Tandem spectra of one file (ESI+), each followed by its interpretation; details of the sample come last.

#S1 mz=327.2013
strong (>30%): 89.0598 [C4H9O2+] 133.0859 [C6H13O3+ (C8H18O5 lost)]
medium (5-30%): 177.1122 [C8H17O4+ (C6H14O4 lost)] 292.1196 309.1455 310.1290 327.1996 [C14H31O8+ (precursor)]
weak (<5%): 87.0440 107.0704 161.0962 175.0759 175.1119 189.0912 217.0849 219.1016 263.0927 264.1240 281.1039 291.1252 295.1264 309.1003
[M+H]+ of C14H30O8; probably heptaethylene glycol, OCCOCCOCCOCCOCCOCCOCCO or a near isomer. Confidence 0.70. Elutes at 198 s.
Ranked candidates for C14H30O8 [M+H]+: heptaethylene glycol, OCCOCCOCCOCCOCCOCCOCCO 0.14; none of these 0.86

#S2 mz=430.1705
strong (>30%): 271.0970 [C16H15O4+ (C3H13NO6 lost)] 303.1231 [C17H19O5+ (C2H9NO5 lost)] 317.1021 [C17H17O6+ (C2H11NO4 lost)] 331.1175 [C18H19O6+ (CH9NO4 lost)] 349.1283 [C18H21O7+ (CH7NO3 lost)] 359.1142 367.0958 367.1434 377.1228 [C19H21O8+ (2 H2O + NH3 lost)] 395.0960 395.1382 413.1501
medium (5-30%): 173.0964 [C12H13O+] 189.0906 [C12H13O2+] 201.0915 [C13H13O2+] 215.1068 [C14H15O2+] 217.0861 [C13H13O3+] 231.1024 [C14H15O3+ (C5H13NO7 lost)] 243.1019 257.1176 [C16H17O3+ (C3H11NO7 lost)] 261.1132 285.1116 [C17H17O4+ (C2H11NO6 lost)] 289.1071 [C16H17O5+ (C3H11NO5 lost)] 303.0866 [C16H15O6+ (C3H13NO4 lost)] 307.1181 [C16H19O6+ (C3H9NO4 lost)] 313.1075 [C18H17O5+ (CH11NO5 lost)] 321.0975 [C16H17O7+ (C3H11NO3 lost)] 321.1349 331.0811 [C17H15O7+ (C2H13NO3 lost)] 335.0752 [C16H15O8+ (C3H13NO2 lost)] 335.1136 [C17H19O7+ (C2H9NO3 lost)] 349.0914 [C17H17O8+ (C2H11NO2 lost)] 363.1084 [C18H19O8+ (CH9NO2 lost)] 377.0850 377.1611 389.1230
C19H28NO10+; most likely C19H24O10 as [M+NH4]+. No structure assigned. Confidence 0.97. Elutes at 200 s.

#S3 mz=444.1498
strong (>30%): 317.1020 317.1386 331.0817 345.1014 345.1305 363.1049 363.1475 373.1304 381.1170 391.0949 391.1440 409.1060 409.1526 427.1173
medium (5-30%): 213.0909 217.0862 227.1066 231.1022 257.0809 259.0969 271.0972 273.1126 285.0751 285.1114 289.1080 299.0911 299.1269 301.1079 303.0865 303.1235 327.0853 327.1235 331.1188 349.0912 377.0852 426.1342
Composition C19H26NO11+; not identified further. A better scan would help confirm this. Elutes at 200 s.

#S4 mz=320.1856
strong (>30%): 320.1860 [C18H26NO4+ (precursor)]
medium (5-30%): 176.1433 [C12H18N+ (C6H8O4 lost)]
weak (<5%): 118.0862 [C5H12NO2+] 150.0913 [C9H12NO+ (C9H14O3 lost)] 157.1007 [C12H13+ (C6H13NO4 lost)] 159.1171 [C12H15+ (C6H11NO4 lost)] 162.1273 [C11H16N+ (C7H10O4 lost)] 190.1592 [C13H20N+ (C5H6O4 lost)] 214.0860 214.1235 [C14H16NO+ (C4H10O3 lost)] 216.1391 [C14H18NO+ (C4H8O3 lost)] 220.1330 [C13H18NO2+ (C5H8O2 lost)] 232.0972 [C13H14NO3+ (C5H12O lost)] 242.1180 [C15H16NO2+ (C3H10O2 lost)] 260.1283 [C15H18NO3+ (C3H8O lost)] 274.1090 274.1453 274.1808 [C17H24NO2+ (CH2O2 lost)] 275.1391 279.1344 279.1612 284.1635 [C18H22NO2+ (2 H2O lost)] 285.0962 288.1249 292.1180 302.1057 302.1406 302.1764 303.1013 303.1353
C18H26NO4+; most likely C18H25NO4 as [M+H]+. No structure assigned. Confidence 0.77. Elutes at 201 s.

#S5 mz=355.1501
strong (>30%): 189.0909 [C12H13O2+ (C4H10N2O5 lost)] 231.1013 [C14H15O3+ (C2H8N2O4 lost)] 273.1125 291.1242 319.1203 320.1142 323.1237 [C15H19N2O6+ (CH4O lost)] 337.1371 338.1235 [C16H20NO7+ (NH3 lost)] 355.1478 [C16H23N2O7+ (precursor)]
medium (5-30%): 159.0804 [C11H11O+ (C5H12N2O6 lost)] 173.0961 [C12H13O+ (C4H10N2O6 lost)] 175.0756 [C11H11O2+ (C5H12N2O5 lost)] 177.0910 [C11H13O2+ (C5H10N2O5 lost)] 185.0962 [C13H13O+ (C3H10N2O6 lost)] 187.1117 [C13H15O+ (C3H8N2O6 lost)] 201.0922 205.0865 [C12H13O3+ (C4H10N2O4 lost)] 213.0906 [C14H13O2+ (C2H10N2O5 lost)] 217.0848 229.1222 [C15H17O2+ (CH6N2O5 lost)] 245.1167 [C15H17O3+ (CH6N2O4 lost)] 250.1078 [C13H16NO4+ (C3H7NO3 lost)] 259.0951 260.0924 [C14H14NO4+ (C2H9NO3 lost)] 263.0946 277.1138 291.0879 292.1174 [C15H18NO5+ (CH5NO2 lost)] 295.1268 305.1107 309.0987 309.1463 310.1269 337.0926 337.1765
Composition C16H23N2O7+; not identified further. This ion alone may not settle the call. Confidence 0.96. Elutes at 202 s.

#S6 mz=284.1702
strong (>30%): 117.0547 [C5H9O3+ (C6H17NO4 lost)]
medium (5-30%): 89.0598 [C4H9O2+ (C7H17NO5 lost)] 133.0860 [C6H13O3+ (C5H13NO4 lost)] 161.0810 267.1443 [C11H23O7+ (NH3 lost)]
weak (<5%): 103.0390 121.0860 207.1229
Tentatively COC(=O)COCCOCCOCCOCCO (C11H22O7, [M+NH4]+). Class: Carboxylic acids and derivatives. Confidence 0.69. Elutes at 203 s.
Ranked candidates for C11H22O7 [M+NH4]+: COC(=O)COCCOCCOCCOCCO 0.69; none of these 0.31

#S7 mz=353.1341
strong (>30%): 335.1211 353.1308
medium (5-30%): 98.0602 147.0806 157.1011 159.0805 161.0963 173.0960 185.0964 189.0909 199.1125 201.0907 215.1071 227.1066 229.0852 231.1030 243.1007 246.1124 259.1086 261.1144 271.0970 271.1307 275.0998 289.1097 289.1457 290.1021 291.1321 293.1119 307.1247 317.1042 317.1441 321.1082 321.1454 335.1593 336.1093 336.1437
Losses from the precursor: CH4O to 321.1082. Fragments with one fitting formula: 157.1011 C12H13+, 98.0602 C5H8NO+. Elutes at 203 s.

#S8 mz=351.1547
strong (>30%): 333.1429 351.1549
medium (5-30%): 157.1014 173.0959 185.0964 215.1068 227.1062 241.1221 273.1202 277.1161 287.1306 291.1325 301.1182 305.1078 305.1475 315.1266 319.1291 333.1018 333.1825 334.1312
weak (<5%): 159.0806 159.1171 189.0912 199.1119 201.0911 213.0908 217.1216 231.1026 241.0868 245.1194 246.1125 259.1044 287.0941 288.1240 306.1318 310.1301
Best ion formula, uncertain: C17H23N2O6+. A better scan would help confirm this. Elutes at 206 s.

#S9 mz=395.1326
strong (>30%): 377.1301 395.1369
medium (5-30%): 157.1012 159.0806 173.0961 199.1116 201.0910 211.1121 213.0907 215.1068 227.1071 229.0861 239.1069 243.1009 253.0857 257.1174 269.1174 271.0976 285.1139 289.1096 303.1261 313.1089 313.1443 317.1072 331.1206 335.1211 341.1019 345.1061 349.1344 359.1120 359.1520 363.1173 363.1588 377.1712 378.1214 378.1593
Losses from the precursor: 2 H2O to 359.1120, 3 H2O to 341.1019. Fragments with one fitting formula: 157.1012 C12H13+. Elutes at 210 s.

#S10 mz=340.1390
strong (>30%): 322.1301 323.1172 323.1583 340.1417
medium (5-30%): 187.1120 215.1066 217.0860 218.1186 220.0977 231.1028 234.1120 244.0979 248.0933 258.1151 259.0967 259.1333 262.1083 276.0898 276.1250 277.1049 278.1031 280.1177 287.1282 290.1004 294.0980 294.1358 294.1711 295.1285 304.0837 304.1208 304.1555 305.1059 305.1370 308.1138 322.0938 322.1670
Composition C16H22NO7+; not identified further. This ion alone may not settle the call. Elutes at 211 s.

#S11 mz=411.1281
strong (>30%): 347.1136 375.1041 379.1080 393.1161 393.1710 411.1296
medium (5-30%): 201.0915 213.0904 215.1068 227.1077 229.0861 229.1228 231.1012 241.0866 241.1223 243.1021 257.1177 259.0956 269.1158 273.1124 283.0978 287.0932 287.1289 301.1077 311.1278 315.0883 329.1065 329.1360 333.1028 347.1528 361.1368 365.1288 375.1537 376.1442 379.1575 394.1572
Composition C19H23O10+; not identified further. A better scan would help confirm this. Elutes at 213 s.

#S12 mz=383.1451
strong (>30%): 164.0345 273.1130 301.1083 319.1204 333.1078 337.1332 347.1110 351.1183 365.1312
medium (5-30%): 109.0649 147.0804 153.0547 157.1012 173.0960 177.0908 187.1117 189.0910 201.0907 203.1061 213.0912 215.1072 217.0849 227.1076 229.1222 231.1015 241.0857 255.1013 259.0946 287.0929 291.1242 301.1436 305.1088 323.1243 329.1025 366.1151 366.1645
Losses from the precursor: CH4O to 351.1183, C2H4O2 to 323.1243. Fragments with one fitting formula: 157.1012 C12H13+, 153.0547 C8H9O3+, 109.0649 C7H9O+. Elutes at 216 s.

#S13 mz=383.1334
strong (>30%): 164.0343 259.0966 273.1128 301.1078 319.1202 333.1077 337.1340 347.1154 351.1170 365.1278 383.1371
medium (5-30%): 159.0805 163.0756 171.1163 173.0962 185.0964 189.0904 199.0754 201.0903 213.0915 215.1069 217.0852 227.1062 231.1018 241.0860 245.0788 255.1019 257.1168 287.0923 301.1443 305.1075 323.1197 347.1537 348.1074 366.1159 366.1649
Fragments with one fitting formula: 171.1163 C13H15+. Elutes at 216 s.

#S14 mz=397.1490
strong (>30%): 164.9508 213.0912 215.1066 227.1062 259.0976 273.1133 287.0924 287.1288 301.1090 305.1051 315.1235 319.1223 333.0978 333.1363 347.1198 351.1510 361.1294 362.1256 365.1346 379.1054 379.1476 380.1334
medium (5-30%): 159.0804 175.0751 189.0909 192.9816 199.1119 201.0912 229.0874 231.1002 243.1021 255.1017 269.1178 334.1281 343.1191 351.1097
Best ion formula, uncertain: C19H25O9+. Elutes at 217 s.

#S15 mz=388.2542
strong (>30%): 89.0598 [C4H9O2+] 133.0860 [C6H13O3+] 371.2278 [C16H35O9+ (NH3 lost)]
medium (5-30%): 177.1123 [C8H17O4+] 307.1173 335.1127 353.1238 371.1321
weak (<5%): 87.0443 107.0701 203.1066 219.1019 221.1388 229.0862 245.1174 247.0964 261.1116 275.0917 279.1185 283.1743 289.1072 293.1022 311.1113 317.1021 321.0970 325.1286 327.2017 335.1499 353.0863
Tentatively Octaethylene glycol, OCCOCCOCCOCCOCCOCCOCCOCCO (C16H34O9, [M+NH4]+). Class: Organooxygen compounds. Confidence 0.61. Elutes at 219 s.
Ranked candidates for C16H34O9 [M+NH4]+: Octaethylene glycol, OCCOCCOCCOCCOCCOCCOCCOCCO 0.61; none of these 0.39

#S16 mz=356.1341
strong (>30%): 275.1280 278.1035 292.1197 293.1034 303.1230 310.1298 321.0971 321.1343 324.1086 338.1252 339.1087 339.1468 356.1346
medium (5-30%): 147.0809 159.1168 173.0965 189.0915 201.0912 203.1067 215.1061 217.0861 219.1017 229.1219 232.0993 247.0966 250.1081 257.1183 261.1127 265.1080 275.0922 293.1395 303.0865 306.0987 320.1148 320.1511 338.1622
Composition C16H22NO8+; not identified further. Elutes at 220 s.

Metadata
Source given for the study: environmental samples
Acquired on: Q Exactive
This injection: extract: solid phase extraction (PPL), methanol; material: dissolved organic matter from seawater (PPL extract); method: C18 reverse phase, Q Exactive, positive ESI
Study: Lab ETNP 2017 and 2018
Keywords: DOM, marine metabolomes
Accession: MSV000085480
